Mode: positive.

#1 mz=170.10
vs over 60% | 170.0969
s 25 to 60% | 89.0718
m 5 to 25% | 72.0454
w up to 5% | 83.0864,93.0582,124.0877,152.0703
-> By mass alone: 83.0864 C6H11+. Elutes at 12.8 min.

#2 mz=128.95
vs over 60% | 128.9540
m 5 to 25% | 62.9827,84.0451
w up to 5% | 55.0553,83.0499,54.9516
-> Unknown. Elutes at 12.9 min.

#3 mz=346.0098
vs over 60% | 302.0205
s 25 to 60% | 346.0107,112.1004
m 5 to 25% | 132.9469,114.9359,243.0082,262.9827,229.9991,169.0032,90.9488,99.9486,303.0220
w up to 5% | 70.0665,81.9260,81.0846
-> Probably not a sample metabolite as such: iron adduct ion, FeC10H14N2O8+. Elutes at 12.9 min.

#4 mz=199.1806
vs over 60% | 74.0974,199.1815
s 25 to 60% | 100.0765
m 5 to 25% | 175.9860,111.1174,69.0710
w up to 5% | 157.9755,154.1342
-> By mass alone: 111.1174 C8H15+, 100.0765 C5H10NO+. Elutes at 12.9 min.

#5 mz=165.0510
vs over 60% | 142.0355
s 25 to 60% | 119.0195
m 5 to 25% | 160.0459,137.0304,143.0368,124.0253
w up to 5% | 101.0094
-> Probably not a sample metabolite as such: magnesium adduct ion, MgC6H9N2O2+. Elutes at 12.9 min.

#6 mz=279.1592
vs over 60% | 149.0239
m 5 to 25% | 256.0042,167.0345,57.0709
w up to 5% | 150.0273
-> Unassigned. Elutes at 13.0 min.

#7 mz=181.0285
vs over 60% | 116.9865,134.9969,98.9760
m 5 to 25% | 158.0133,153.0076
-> Probably not a sample metabolite as such: calcium adduct ion, CaC6H9N2O2+. Elutes at 13.0 min.

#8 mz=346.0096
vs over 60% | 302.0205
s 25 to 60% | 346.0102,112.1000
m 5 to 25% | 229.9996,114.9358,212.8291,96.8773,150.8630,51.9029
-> Probably not a sample metabolite as such: iron adduct ion, FeC10H14N2O8+. A better scan would help confirm this. Elutes at 13.0 min.

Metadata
Organism: Bradyrhizobium
MS platform: Q Exactive
Preparation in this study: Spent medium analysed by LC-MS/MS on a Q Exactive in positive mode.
Material: spent medium
Treatment: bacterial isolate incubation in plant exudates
Method: Q Exactive, positive mode, LC-MS/MS
Strain: URHA0013
Project: Avena isolates exudates uptake
Accession: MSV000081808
